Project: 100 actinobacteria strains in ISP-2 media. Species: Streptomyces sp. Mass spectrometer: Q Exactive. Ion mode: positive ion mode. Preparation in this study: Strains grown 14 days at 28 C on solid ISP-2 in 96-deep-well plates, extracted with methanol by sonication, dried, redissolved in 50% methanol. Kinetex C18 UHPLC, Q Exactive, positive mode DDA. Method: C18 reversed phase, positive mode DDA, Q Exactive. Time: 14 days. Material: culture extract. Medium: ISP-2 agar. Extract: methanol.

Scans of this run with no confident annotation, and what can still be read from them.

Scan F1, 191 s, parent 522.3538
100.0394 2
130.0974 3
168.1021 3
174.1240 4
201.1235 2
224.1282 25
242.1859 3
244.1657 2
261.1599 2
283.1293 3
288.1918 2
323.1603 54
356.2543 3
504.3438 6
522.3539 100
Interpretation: Best ion formula, uncertain: C28H48N3O6+. Confidence 0.70.
Assigned peaks: 130.0974: C5H12N3O+ | 168.1021: C9H14NO2+ | 174.1240: C7H16N3O2+ | 224.1282: C12H18NO3+ | 242.1859: C12H24N3O2+ | 283.1293: C13H19N2O5+ | 288.1918: C13H26N3O4+ | 323.1603: C16H23N2O5+ | 356.2543: C18H34N3O4+ | 504.3438: C28H46N3O5+ loss of H2O | 522.3539: C28H48N3O6+ precursor

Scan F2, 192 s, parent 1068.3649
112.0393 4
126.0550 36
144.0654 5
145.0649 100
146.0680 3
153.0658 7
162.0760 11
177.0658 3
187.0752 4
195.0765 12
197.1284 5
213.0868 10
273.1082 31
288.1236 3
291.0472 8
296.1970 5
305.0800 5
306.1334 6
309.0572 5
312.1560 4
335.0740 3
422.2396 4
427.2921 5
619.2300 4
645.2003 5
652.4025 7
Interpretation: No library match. Formula: undetermined. By mass alone: 162.0760 C6H12NO4+, 153.0658 C7H9N2O2+, 126.0550 C6H8NO2+.

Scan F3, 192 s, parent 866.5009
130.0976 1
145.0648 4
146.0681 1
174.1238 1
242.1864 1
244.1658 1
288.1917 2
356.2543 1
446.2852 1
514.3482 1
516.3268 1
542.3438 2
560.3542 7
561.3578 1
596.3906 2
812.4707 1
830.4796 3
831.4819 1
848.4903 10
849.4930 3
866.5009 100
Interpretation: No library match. Formula: undetermined. Mass differences fit H2O to 848.4903, 2 H2O to 830.4796. By mass alone: 174.1238 C7H16N3O2+, 130.0976 C5H12N3O+.

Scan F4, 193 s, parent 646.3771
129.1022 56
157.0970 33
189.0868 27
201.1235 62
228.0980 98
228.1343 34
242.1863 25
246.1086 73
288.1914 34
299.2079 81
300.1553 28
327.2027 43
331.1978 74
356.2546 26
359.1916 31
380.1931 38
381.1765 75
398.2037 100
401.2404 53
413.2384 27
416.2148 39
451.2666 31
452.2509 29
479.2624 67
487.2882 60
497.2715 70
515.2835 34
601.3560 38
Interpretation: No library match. Tentative formulas, best first: C28H52N7O10+ 0.48. Mass differences fit CH3NO to 601.3560. By mass alone: 157.0970 C7H13N2O2+, 129.1022 C6H13N2O+.

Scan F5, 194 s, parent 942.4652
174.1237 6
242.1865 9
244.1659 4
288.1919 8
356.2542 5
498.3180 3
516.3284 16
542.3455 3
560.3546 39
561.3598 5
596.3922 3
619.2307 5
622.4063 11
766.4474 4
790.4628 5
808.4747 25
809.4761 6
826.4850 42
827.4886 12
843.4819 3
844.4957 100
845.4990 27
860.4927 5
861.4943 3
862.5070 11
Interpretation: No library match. Formula: undetermined. Mass differences fit SO3 to 862.5070. By mass alone: 174.1237 C7H16N3O2+.

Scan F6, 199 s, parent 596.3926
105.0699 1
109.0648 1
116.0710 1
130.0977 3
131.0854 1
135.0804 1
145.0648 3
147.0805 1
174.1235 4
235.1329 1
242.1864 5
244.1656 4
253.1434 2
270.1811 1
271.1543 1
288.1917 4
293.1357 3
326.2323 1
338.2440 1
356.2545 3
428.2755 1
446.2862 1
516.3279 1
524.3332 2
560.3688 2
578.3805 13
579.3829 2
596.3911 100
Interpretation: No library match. Tentative formulas, best first: C31H54N3O8+ 0.48. By mass alone: 174.1235 C7H16N3O2+, 135.0804 C9H11O+, 131.0854 C10H11+, 130.0977 C5H12N3O+, 116.0710 C5H10NO2+, 109.0648 C7H9O+, 105.0699 C8H9+.

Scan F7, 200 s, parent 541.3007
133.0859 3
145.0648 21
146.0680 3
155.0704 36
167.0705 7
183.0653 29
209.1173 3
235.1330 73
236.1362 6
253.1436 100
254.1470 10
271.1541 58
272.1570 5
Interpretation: Best ion formula, uncertain: C28H45O10+. Confidence 0.60.
Assigned peaks: 145.0648: C10H9O+ | 155.0704: C8H11O3+ | 167.0705: C9H11O3+ | 183.0653: C9H11O4+ | 235.1330: C14H19O3+ | 253.1436: C14H21O4+ | 271.1541: C14H23O5+

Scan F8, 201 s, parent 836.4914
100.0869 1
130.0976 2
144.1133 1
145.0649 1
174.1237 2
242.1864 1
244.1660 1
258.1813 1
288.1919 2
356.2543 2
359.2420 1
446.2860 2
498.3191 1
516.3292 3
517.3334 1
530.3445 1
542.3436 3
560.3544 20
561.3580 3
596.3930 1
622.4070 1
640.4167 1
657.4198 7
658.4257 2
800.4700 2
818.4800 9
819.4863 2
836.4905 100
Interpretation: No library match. Formula: undetermined. Mass differences fit H2O to 818.4800. By mass alone: 174.1237 C7H16N3O2+, 130.0976 C5H12N3O+.
